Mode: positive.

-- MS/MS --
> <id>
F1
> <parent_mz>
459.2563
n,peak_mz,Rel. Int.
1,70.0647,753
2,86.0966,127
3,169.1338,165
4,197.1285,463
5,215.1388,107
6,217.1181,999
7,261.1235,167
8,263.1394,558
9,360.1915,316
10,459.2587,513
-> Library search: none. Ranked ion formulas (unconfirmed): C19H35N6O7+ (79% of fragment height). By mass alone: 169.1338 C9H17N2O+, 86.0966 C5H12N+, 70.0647 C4H8N+. Often a marker: 70.0647 (proline immonium); isomers are possible. Retention 71 s.

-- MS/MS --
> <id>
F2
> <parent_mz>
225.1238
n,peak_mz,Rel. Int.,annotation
1,137.1069,51,C8H13N2+ (loss of C3H4O3)
2,193.0968,470,C10H13N2O2+ (loss of CH4O)
3,225.1235,999,C11H17N2O3+ (precursor)
-> Ion C11H17N2O3+, likely [M+H]+ of C11H16N2O3; structure open. A better scan would help confirm this. Retention 99 s.

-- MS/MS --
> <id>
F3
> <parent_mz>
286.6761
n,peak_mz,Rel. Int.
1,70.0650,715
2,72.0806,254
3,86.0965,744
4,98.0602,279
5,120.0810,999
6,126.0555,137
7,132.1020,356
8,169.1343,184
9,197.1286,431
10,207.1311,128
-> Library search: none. No formula scored well. By mass alone: 86.0965 C5H12N+, 72.0806 C4H10N+, 70.0650 C4H8N+. Often a marker: 86.0965 (leucine or isoleucine immonium), 70.0650 (proline immonium); isomers are possible. Retention 312 s.

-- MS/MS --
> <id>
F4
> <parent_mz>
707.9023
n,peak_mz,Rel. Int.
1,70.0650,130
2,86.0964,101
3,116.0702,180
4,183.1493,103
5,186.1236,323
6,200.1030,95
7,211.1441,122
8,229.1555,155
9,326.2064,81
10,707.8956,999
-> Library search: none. No formula scored well. By mass alone: 116.0702 C5H10NO2+, 86.0964 C5H12N+, 70.0650 C4H8N+. Often a marker: 86.0964 (leucine or isoleucine immonium), 70.0650 (proline immonium); isomers are possible. Retention 357 s.

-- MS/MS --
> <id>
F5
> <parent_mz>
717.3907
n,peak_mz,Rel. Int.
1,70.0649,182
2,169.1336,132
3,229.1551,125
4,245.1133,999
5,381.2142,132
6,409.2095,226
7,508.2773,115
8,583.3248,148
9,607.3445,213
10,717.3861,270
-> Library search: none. No formula scored well. By mass alone: 169.1336 C9H17N2O+, 70.0649 C4H8N+. Often a marker: 70.0649 (proline immonium); isomers are possible. Retention 404 s.

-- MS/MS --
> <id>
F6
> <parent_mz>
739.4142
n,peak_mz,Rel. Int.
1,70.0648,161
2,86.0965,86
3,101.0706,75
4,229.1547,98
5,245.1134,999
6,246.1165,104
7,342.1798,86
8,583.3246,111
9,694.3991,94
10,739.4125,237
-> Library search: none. No formula scored well. By mass alone: 101.0706 C4H9N2O+, 86.0965 C5H12N+, 70.0648 C4H8N+. Often a marker: 70.0648 (proline immonium); isomers are possible. Retention 410 s.

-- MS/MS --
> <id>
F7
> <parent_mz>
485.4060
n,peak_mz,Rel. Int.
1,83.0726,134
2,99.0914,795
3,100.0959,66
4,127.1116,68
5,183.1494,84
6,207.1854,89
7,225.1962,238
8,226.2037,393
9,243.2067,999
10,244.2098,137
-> The ion at 243.2067 would be the monomer if this is a proton-bound dimer. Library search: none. Ranked ion formulas (unconfirmed): C26H53N4O4+ (87% of fragment height). By mass alone: 127.1116 C8H15O+, 99.0914 C5H11N2+. Retention 493 s.

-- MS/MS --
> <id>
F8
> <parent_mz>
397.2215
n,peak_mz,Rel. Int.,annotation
1,163.1105,44,
2,254.1652,999,C16H20N3+ (loss of C6H9NO3)
3,255.1684,160,
4,282.1597,149,C17H20N3O+ (loss of C5H9NO2)
5,397.2231,486,C22H29N4O3+ (precursor)
-> Ion C22H29N4O3+, likely [M+H]+ of C22H28N4O3; structure open. Likely class: Carboxylic acids and derivatives. Retention 494 s.

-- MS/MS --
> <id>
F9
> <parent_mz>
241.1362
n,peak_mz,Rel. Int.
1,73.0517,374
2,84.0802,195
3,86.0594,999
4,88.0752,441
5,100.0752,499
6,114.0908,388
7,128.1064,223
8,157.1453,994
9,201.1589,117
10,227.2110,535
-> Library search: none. No formula scored well. By mass alone: 88.0752 C4H10NO+, 86.0594 C4H8NO+, 84.0802 C5H10N+. Often a marker: 84.0802 (lysine or pipecolate immonium); isomers are possible. Retention 530 s.

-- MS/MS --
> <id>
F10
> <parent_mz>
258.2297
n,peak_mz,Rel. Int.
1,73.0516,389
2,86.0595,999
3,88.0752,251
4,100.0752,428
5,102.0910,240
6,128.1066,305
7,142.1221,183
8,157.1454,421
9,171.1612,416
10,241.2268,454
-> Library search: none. No formula scored well. Retention 579 s.

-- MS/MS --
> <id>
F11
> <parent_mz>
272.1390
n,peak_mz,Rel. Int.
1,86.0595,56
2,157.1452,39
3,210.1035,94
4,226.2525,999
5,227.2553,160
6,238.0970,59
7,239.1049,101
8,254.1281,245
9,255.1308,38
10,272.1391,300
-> The ion is C15H18N3O2+. A better scan would help confirm this. Much of the strong signal is not assigned to this ion. Retention 595 s.

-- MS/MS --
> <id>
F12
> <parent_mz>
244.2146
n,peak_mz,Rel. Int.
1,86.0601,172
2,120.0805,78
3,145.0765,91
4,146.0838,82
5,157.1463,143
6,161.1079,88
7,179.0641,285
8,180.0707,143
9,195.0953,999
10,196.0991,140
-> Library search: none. No formula scored well. Retention 1059 s.

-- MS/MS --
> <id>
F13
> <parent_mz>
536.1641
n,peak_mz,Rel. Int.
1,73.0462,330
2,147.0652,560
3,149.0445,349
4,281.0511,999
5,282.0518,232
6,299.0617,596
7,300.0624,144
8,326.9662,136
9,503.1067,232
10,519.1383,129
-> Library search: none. No formula scored well. Losses from the precursor: NH3 to 519.1383. By mass alone: 149.0445 C5H9O5+, 147.0652 C6H11O4+. Retention 1214 s.

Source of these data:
Source: Burkholderia
Acquired on: impact
Strain: Burkholderia cenocepacia K56-2
Extract: solid-phase extraction
Medium: LB
Time: 48 h
Dataset: Burkholderia trimethoprim LB
Keywords: Burkholderia, Trimethoprim
